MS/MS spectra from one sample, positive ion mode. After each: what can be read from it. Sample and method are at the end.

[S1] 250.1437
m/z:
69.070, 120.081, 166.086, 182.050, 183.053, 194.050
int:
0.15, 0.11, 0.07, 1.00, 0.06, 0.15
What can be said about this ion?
Composition C14H20NO3+; not identified further. A better scan would help confirm this. Much of the strong signal is not assigned to this ion. It comes off at 3.7 min.

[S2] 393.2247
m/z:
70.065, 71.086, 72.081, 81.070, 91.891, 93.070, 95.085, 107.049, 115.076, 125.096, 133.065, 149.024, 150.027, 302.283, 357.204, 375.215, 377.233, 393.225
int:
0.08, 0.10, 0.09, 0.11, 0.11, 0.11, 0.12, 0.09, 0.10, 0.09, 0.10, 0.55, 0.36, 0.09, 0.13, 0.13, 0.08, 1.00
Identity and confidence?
Losses from the precursor: H2O to 375.215, 2 H2O to 357.204. Fragments with one fitting formula: 125.096 C8H13O+, 115.076 C6H11O2+, 107.049 C7H7O+, 95.085 C7H11+, 93.070 C7H9+, 81.070 C6H9+, 72.081 C4H10N+, 71.086 C5H11+, 70.065 C4H8N+. Formula: undetermined. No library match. It comes off at 3.7 min.

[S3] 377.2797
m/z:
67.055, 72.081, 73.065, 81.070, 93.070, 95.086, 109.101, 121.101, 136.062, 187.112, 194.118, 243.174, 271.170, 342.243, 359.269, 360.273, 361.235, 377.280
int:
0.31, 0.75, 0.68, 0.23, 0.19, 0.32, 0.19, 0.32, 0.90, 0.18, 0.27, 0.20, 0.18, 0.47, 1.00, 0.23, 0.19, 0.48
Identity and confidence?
C22H37N2O3+; most likely C22H36N2O3 as [M+H]+. No structure assigned. It comes off at 3.7 min.
Assigned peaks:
67.055 C5H7+
72.081 C4H10N+
73.065 C4H9O+
81.070 C6H9+
93.070 C7H9+
95.086 C7H11+
109.101 C8H13+
121.101 C9H13+
187.112 C13H15O+
194.118 C11H16NO2+
243.174 C17H23O+
342.243 C22H32NO2+ (H2O + NH3 lost)
359.269 C22H35N2O2+ (H2O lost)
377.280 precursor

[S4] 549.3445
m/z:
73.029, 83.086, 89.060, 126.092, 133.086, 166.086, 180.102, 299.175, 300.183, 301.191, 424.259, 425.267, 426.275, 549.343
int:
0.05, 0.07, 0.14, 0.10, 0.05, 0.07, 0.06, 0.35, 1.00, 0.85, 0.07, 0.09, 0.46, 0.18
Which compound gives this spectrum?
Fragments with one fitting formula: 133.086 C6H13O3+, 126.092 C7H12NO+, 89.060 C4H9O2+, 83.086 C6H11+, 73.029 C3H5O2+. Formula: undetermined. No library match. It comes off at 3.7 min.

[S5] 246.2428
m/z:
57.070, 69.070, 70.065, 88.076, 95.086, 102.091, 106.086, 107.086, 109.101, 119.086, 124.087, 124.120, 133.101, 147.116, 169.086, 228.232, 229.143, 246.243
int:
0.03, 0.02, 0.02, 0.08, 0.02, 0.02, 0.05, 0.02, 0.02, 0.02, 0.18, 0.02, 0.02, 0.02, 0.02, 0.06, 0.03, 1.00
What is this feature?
Composition C14H32NO2+; not identified further. Likely class: Fatty Acyls. It comes off at 3.7 min.
Assigned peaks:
57.070 C4H9+
69.070 C5H9+
95.086 C7H11+
107.086 C8H11+
109.101 C8H13+
228.232 C14H30NO+ (H2O lost)
246.243 precursor

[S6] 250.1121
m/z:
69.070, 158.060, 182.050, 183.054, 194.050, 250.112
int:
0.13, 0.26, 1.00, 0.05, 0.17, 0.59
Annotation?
[M+H]+ of C11H15N5S; best candidate, uncertain: N-(3-methylbut-2-enyl)-2-methylsulfanyl-7H-purin-6-amine, CSc1nc(NCC=C(C)C)c2[nH]cnc2n1. It comes off at 3.7 min.
Assigned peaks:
69.070 C5H9+
182.050 C6H8N5S+ (C5H8 lost)
194.050 C7H8N5S+ (C4H8 lost)
250.112 precursor
Ranked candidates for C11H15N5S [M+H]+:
N-(3-methylbut-2-enyl)-2-methylsulfanyl-7H-purin-6-amine, CSc1nc(NCC=C(C)C)c2[nH]cnc2n1 (60%)
not listed (40%)

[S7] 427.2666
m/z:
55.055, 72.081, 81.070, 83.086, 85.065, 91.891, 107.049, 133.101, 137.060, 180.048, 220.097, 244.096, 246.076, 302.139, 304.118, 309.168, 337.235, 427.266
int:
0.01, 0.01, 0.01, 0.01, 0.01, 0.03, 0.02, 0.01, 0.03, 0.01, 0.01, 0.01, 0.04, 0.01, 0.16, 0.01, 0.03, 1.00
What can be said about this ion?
Tentative composition C21H40NaO7+. This ion alone may not settle the call. It comes off at 3.8 min.

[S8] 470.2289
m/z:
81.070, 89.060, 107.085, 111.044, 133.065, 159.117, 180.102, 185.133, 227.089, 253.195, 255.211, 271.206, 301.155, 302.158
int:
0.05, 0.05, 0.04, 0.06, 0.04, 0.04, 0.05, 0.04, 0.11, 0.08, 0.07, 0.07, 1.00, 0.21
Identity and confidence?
Fragments with one fitting formula: 111.044 C6H7O2+. Formula candidates: C20H37N3NaO6S+ (score 0.08, explains 96%). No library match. It comes off at 3.8 min.

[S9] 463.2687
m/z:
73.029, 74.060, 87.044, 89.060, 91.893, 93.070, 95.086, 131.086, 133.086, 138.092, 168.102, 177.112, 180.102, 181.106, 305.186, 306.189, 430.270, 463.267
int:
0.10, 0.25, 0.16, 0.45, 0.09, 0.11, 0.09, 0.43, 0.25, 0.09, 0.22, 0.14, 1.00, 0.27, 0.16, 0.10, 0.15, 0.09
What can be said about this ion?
Fragments with one fitting formula: 168.102 C9H14NO2+, 138.092 C8H12NO+, 133.086 C6H13O3+, 131.086 C10H11+, 95.086 C7H11+, 93.070 C7H9+, 89.060 C4H9O2+, 87.044 C4H7O2+, 74.060 C3H8NO+, 73.029 C3H5O2+. Possible markers: 133.086 (polyethylene glycol unit), 89.060 (polyethylene glycol unit). Formula: undetermined. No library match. It comes off at 3.8 min.

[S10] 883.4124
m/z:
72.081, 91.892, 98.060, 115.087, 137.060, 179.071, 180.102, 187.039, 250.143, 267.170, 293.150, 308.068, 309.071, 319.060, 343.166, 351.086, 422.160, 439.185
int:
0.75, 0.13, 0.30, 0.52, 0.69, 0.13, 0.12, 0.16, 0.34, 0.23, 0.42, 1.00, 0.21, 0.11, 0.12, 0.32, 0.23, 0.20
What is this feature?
Fragments with one fitting formula: 137.060 C8H9O2+, 115.087 C5H11N2O+, 98.060 C5H8NO+, 72.081 C4H10N+. Formula: undetermined. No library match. It comes off at 3.8 min.

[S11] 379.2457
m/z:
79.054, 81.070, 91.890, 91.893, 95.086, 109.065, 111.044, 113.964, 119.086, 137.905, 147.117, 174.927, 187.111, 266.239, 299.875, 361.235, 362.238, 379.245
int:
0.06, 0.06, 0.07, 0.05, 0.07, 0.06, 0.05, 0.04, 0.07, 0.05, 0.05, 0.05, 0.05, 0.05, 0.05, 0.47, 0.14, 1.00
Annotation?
C20H36NaO5+; most likely C20H36O5 as [M+Na]+. No structure assigned. It comes off at 3.8 min.
Assigned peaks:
79.054 C6H7+
81.070 C6H9+
95.086 C7H11+
109.065 C7H9O+
111.044 C6H7O2+
119.086 C9H11+
147.117 C11H15+
187.111 C13H15O+
361.235 C20H34NaO4+ (H2O lost)
379.245 precursor
Ranked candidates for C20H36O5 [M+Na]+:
PGF1alpha (LMFA03010137), CCCCCC(O)C=CC1C(O)CC(O)C1CCCCCCC(=O)O (16%)
not listed (84%)

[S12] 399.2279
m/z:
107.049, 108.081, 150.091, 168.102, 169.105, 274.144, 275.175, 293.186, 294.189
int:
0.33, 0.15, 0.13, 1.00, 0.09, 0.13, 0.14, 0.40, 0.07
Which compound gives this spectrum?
C23H31N2O4+; most likely C23H30N2O4 as [M+H]+. No structure assigned. It comes off at 3.8 min.
Assigned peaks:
107.049 C7H7O+
108.081 C7H10N+
150.091 C9H12NO+
168.102 C9H14NO2+
274.144 C16H20NO3+
275.175 C16H23N2O2+
293.186 C16H25N2O3+

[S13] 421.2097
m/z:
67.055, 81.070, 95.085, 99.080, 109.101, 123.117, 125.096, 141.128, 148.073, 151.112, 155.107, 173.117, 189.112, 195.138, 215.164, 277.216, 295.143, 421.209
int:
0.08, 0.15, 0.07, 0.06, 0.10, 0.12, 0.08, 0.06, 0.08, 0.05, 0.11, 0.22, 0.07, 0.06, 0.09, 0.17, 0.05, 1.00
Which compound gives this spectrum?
C23H30N2NaO4+; most likely C23H30N2O4 as [M+Na]+. No structure assigned. This ion alone may not settle the call. It comes off at 3.8 min.
Assigned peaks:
67.055 C5H7+
81.070 C6H9+
95.085 C7H11+
99.080 C6H11O+
109.101 C8H13+
123.117 C9H15+
125.096 C8H13O+
141.128 C9H17O+
148.073 C7H11NNaO+
151.112 C10H15O+
155.107 C9H15O2+
173.117 C9H17O3+
189.112 C9H17O4+
195.138 C12H19O2+
215.164 C12H23O3+
295.143 C18H19N2O2+
421.209 precursor

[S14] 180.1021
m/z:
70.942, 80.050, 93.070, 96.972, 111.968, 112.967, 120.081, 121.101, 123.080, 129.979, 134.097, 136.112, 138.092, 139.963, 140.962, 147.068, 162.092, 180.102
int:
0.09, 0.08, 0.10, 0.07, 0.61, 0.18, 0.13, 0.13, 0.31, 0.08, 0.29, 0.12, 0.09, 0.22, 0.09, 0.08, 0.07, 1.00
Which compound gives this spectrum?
Tentative composition C10H14NO2+. It comes off at 3.8 min.

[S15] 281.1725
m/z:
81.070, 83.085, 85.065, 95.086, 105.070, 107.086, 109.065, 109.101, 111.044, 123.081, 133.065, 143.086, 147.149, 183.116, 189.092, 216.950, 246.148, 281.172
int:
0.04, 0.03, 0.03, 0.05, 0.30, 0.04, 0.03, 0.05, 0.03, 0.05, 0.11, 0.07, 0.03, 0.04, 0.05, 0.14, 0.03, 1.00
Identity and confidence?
Tentative composition C14H26NaO4+. This spectrum alone may not be enough to confirm it. It comes off at 3.8 min.
Assigned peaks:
81.070 C6H9+
83.085 C6H11+
85.065 C5H9O+
95.086 C7H11+
105.070 C8H9+
107.086 C8H11+
109.065 C7H9O+
109.101 C8H13+
111.044 C6H7O2+
123.081 C8H11O+
133.065 C9H9O+
143.086 C11H11+
281.172 precursor

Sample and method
Source: Homo sapiens
Acquired on: Q Exactive
Preparation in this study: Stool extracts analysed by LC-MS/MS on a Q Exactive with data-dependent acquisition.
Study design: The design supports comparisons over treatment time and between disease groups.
Sample metadata: material: feces; time: week 6; clinical group: inflammatory bowel disease
Dataset: Untargeted Metabolomics Samples UCSD
Tags: untargeted metabolomics, LCMS
